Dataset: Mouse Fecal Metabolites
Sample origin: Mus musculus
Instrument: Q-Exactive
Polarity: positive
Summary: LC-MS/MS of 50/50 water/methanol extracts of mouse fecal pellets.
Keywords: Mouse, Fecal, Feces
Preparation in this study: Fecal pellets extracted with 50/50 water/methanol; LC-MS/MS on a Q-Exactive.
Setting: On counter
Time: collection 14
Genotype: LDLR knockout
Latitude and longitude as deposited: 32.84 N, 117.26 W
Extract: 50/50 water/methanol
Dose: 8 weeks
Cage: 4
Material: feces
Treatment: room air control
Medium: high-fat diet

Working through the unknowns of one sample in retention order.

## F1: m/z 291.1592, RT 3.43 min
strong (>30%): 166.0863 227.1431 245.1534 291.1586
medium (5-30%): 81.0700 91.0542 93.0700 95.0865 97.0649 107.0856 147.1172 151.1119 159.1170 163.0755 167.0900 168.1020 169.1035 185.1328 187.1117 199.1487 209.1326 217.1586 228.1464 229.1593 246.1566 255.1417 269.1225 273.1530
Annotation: Likely formula C17H22O4 ([M+H]+, ion C17H23O4+).
Annotated peaks: 81.0700 C6H9+; 91.0542 C7H7+; 93.0700 C7H9+; 95.0865 C7H11+; 97.0649 C6H9O+; 107.0856 C8H11+; 147.1172 C11H15+; 151.1119 C10H15O+; 159.1170 C12H15+; 163.0755 C10H11O2+; 185.1328 C14H17+; 187.1117 C13H15O+; 199.1487 C15H19+; 209.1326 C16H17+; 217.1586 C15H21O+; 227.1431 C16H19O+; 229.1593 C16H21O+; 245.1534 C16H21O2+; 291.1586 precursor

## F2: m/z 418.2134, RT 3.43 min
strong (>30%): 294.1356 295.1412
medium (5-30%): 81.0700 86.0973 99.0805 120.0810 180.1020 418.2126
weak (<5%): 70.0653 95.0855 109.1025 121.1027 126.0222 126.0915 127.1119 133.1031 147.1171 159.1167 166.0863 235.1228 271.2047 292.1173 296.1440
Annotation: Small ions: 120.0810 C8H10N+, 86.0973 C5H12N+, 81.0700 C6H9+.

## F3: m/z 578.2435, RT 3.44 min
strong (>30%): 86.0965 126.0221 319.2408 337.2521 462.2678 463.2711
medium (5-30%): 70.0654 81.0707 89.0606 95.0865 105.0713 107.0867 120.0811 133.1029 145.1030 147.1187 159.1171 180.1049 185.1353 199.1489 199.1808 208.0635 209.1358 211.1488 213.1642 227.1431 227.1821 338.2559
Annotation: Tentatively 3-Sulfocholyltaurine, CC(CCC(=O)NCCS(=O)(=O)O)C1CCC2C3C(O)CC4CC(OS(=O)(=O)O)CCC4(C)C3CC(O)C12C or a related isomer (C26H45NO10S2, [M+H-H2O]+).
Annotated peaks: 70.0654 C4H8N+; 81.0707 C6H9+; 86.0965 C5H12N+; 89.0606 C4H9O2+; 95.0865 C7H11+; 120.0811 C8H10N+; 126.0221 C2H8NO3S+; 159.1171 C12H15+; 180.1049 C7H18NO2S+; 185.1353 C11H21S+; 199.1489 C15H19+; 208.0635 C7H14NO4S+; 209.1358 C13H21S+; 211.1488 C16H19+; 213.1642 C16H21+; 227.1431 C16H19O+; 227.1821 C14H27S+; 319.2408 C24H31+; 337.2521 C24H33O+
Chance of each structure: 0.20 3-Sulfocholyltaurine, CC(CCC(=O)NCCS(=O)(=O)O)C1CCC2C3C(O)CC4CC(OS(=O)(=O)O)CCC4(C)C3CC(O)C12C as [M+H-H2O]+; 0.07 CC(CCC(=O)NCCS(=O)(=O)O)C1CCC2C3C(OS(=O)(=O)O)CC4CC(O)CCC4(C)C3CC(O)C12C as [M+H-H2O]+; 0.06 CC(CCC(=O)NCCS(=O)(=O)O)C1CCC2C3C(O)C=C4CC(OS(=O)(=O)O)CCC4(C)C3CCC12C as [M+H]+; 0.67 something else

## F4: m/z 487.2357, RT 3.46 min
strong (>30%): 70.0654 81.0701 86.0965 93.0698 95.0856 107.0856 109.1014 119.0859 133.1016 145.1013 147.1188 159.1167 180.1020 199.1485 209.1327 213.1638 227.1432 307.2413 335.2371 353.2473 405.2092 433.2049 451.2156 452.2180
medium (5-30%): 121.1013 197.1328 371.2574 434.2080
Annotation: Neutral losses: 2 H2O to 451.2156, 3 H2O to 433.2049. Small ions: 159.1167 C12H15+, 145.1013 C11H13+, 133.1016 C10H13+, 121.1013 C9H13+, 119.0859 C9H11+, 109.1014 C8H13+, 107.0856 C8H11+, 95.0856 C7H11+, 93.0698 C7H9+, 86.0965 C5H12N+, 81.0701 C6H9+, 70.0654 C4H8N+.

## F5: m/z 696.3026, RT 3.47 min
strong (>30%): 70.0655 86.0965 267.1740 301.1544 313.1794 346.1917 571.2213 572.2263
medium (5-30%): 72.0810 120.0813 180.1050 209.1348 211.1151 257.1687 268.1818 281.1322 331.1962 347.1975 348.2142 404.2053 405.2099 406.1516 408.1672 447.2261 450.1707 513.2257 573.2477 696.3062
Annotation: Best ion formula, uncertain: C35H46N5O8S+. This scan alone may not settle the call.
Annotated peaks: 70.0655 C4H8N+; 72.0810 C4H10N+; 86.0965 C5H12N+; 120.0813 C8H10N+; 180.1050 C7H18NO2S+; 209.1348 C13H21S+; 211.1151 C12H19OS+; 257.1687 C13H25N2OS+; 348.2142 C15H30N3O6+; 571.2213 C28H35N4O7S+; 572.2263 C33H34NO8+; 696.3062 precursor

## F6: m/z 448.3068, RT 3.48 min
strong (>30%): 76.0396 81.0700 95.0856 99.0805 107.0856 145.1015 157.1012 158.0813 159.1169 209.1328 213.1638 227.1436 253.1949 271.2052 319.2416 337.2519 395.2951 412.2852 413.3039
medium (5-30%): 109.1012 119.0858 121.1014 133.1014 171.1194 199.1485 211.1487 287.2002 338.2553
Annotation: Ion formula C26H42NO5+; adduct and structure open. This scan alone may not settle the call.
Annotated peaks: 76.0396 C2H6NO2+; 81.0700 C6H9+; 95.0856 C7H11+; 99.0805 C6H11O+; 107.0856 C8H11+; 109.1012 C8H13+; 119.0858 C9H11+; 121.1014 C9H13+; 133.1014 C10H13+; 145.1015 C11H13+; 157.1012 C12H13+; 158.0813 C7H12NO3+; 159.1169 C12H15+; 199.1485 C15H19+; 209.1328 C16H17+; 211.1487 C16H19+; 213.1638 C16H21+; 227.1436 C16H19O+; 253.1949 C19H25+; 271.2052 C19H27O+; 287.2002 C19H27O2+; 319.2416 C24H31+; 337.2519 C24H33O+; 412.2852 C26H38NO3+

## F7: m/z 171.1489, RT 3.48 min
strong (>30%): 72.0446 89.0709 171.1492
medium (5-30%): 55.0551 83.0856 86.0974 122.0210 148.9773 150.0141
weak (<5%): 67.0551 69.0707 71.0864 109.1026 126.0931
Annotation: Tentatively 3-Cyclohexyl-1,1-dimethylurea, CN(C)C(=O)NC1CCCCC1 (C9H18N2O, [M+H]+).
Annotated peaks: 55.0551 C4H7+; 67.0551 C5H7+; 69.0707 C5H9+; 71.0864 C5H11+; 72.0446 C3H6NO+; 83.0856 C6H11+; 86.0974 C5H12N+; 89.0709 C3H9N2O+; 171.1492 precursor
Chance of each structure for C9H18N2O [M+H]+: 0.62 3-Cyclohexyl-1,1-dimethylurea, CN(C)C(=O)NC1CCCCC1; 0.38 something else

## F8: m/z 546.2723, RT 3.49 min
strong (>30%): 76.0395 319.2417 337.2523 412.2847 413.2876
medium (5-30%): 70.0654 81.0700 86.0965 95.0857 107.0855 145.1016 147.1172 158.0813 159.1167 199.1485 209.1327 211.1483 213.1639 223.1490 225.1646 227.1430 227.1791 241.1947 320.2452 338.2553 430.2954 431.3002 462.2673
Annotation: Tentatively CC(CCC(=O)NCC(=O)O)C1CCC2C3C(O)CC4CC(OS(=O)(=O)O)CCC4(C)C3CC(O)C12C or a related isomer (C26H43NO9S, [M+H]+). Likely class: Steroids and steroid derivatives.
Annotated peaks: 70.0654 C4H8N+; 76.0395 C2H6NO2+; 81.0700 C6H9+; 86.0965 C5H12N+; 95.0857 C7H11+; 107.0855 C8H11+; 145.1016 C11H13+; 147.1172 C11H15+; 158.0813 C7H12NO3+; 159.1167 C12H15+; 199.1485 C15H19+; 209.1327 C16H17+; 211.1483 C16H19+; 213.1639 C16H21+; 223.1490 C17H19+; 225.1646 C17H21+; 227.1430 C16H19O+; 227.1791 C17H23+; 241.1947 C18H25+; 319.2417 C24H31+; 337.2523 C24H33O+; 412.2847 C23H40O6+•
Chance of each structure for C26H43NO9S [M+H]+: 0.20 CC(CCC(=O)NCC(=O)O)C1CCC2C3C(O)CC4CC(OS(=O)(=O)O)CCC4(C)C3CC(O)C12C; 0.06 CC(CCC(=O)NCC(=O)O)C1CCC2C3C(OS(=O)(=O)O)CC4CC(O)CCC4(C)C3CC(O)C12C; 0.74 something else

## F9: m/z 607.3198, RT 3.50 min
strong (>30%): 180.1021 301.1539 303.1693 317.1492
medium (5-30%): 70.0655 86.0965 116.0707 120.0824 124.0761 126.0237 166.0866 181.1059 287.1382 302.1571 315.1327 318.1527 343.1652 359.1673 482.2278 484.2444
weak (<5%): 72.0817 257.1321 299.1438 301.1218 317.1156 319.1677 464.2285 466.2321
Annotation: Small ions: 124.0761 C7H10NO+, 116.0707 C5H10NO2+, 86.0965 C5H12N+, 70.0655 C4H8N+.

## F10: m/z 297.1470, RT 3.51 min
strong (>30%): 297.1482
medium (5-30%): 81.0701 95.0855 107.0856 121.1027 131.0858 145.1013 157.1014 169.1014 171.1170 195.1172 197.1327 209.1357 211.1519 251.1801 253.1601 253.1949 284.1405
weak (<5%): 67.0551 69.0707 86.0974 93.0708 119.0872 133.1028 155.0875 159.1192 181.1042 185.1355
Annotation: Small ions: 171.1170 C13H15+, 169.1014 C13H13+, 157.1014 C12H13+, 145.1013 C11H13+, 131.0858 C10H11+, 107.0856 C8H11+, 95.0855 C7H11+, 93.0708 C7H9+, 86.0974 C5H12N+, 81.0701 C6H9+, 69.0707 C5H9+, 67.0551 C5H7+.

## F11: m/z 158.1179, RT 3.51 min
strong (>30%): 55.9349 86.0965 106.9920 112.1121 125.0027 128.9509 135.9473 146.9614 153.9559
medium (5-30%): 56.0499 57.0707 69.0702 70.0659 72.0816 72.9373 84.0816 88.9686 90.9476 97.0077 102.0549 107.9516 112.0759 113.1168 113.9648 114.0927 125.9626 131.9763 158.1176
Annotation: Likely formula C8H15NO2 ([M+H]+, ion C8H16NO2+). Some main peaks are unassigned, so the spectrum may be mixed.

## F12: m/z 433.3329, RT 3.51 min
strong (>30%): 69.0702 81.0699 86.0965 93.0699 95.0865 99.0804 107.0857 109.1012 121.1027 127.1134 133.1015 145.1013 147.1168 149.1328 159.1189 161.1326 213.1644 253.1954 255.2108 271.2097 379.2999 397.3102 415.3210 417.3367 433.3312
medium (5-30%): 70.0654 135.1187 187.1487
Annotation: Neutral losses: H2O to 415.3210, 2 H2O to 397.3102, 3 H2O to 379.2999. Small ions: 161.1326 C12H17+, 149.1328 C11H17+, 147.1168 C11H15+, 145.1013 C11H13+, 133.1015 C10H13+, 109.1012 C8H13+, 107.0857 C8H11+, 95.0865 C7H11+, 93.0699 C7H9+, 86.0965 C5H12N+, 81.0699 C6H9+, 70.0654 C4H8N+, 69.0702 C5H9+.

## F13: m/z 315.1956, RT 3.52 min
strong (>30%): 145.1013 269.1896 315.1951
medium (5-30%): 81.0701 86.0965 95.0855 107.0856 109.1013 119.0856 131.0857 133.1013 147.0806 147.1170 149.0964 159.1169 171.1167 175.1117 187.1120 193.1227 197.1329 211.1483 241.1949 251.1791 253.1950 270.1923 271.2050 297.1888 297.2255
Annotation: Neutral losses: CO2 to 271.2050, CH2O2 to 269.1896, CH2O2 + H2O to 251.1791, C2H2O3 to 241.1949. Small ions: 171.1167 C13H15+, 159.1169 C12H15+, 147.1170 C11H15+, 145.1013 C11H13+, 133.1013 C10H13+, 131.0857 C10H11+, 119.0856 C9H11+, 109.1013 C8H13+, 107.0856 C8H11+, 95.0855 C7H11+, 86.0965 C5H12N+, 81.0701 C6H9+.

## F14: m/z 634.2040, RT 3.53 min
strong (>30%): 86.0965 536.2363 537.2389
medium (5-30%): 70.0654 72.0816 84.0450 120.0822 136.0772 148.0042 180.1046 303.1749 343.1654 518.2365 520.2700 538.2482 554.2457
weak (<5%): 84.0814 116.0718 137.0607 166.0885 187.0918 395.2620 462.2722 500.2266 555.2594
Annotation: Neutral losses: SO3 to 554.2457. Small ions: 86.0965 C5H12N+, 84.0450 C4H6NO+, 72.0816 C4H10N+, 70.0654 C4H8N+.

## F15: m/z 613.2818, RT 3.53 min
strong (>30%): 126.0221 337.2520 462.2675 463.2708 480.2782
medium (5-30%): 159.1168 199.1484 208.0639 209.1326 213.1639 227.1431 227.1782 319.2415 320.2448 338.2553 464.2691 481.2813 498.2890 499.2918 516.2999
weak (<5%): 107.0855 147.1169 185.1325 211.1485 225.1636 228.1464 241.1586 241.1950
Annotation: Tentatively 3-Sulfocholyltaurine, CC(CCC(=O)NCCS(=O)(=O)O)C1CCC2C3C(O)CC4CC(OS(=O)(=O)O)CCC4(C)C3CC(O)C12C or a related isomer (C26H45NO10S2, [M+NH4]+).
Annotated peaks: 107.0855 C8H11+; 126.0221 C2H8NO3S+; 159.1168 C12H15+; 185.1325 C14H17+; 199.1484 C15H19+; 208.0639 C7H14NO4S+; 211.1485 C16H19+; 213.1639 C16H21+; 225.1636 C17H21+; 227.1431 C16H19O+; 227.1782 C17H23+; 241.1586 C17H21O+; 241.1950 C18H25+; 462.2675 C22H40NO9+; 480.2782 C22H42NO10+; 498.2890 C23H48NO6S2+; 516.2999 C26H46NO7S+
Chance of each structure for C26H45NO10S2 [M+NH4]+: 0.28 3-Sulfocholyltaurine, CC(CCC(=O)NCCS(=O)(=O)O)C1CCC2C3C(O)CC4CC(OS(=O)(=O)O)CCC4(C)C3CC(O)C12C; 0.14 CC(CCC(=O)NCCS(=O)(=O)O)C1CCC2C3C(OS(=O)(=O)O)CC4CC(O)CCC4(C)C3CC(O)C12C; 0.03 CC(CCC(=O)NCCS(=O)(=O)O)C1CCC2C3C(O)CC4CC(O)CCC4(C)C3CC(OS(=O)(=O)O)C12C (in silico); 0.55 something else
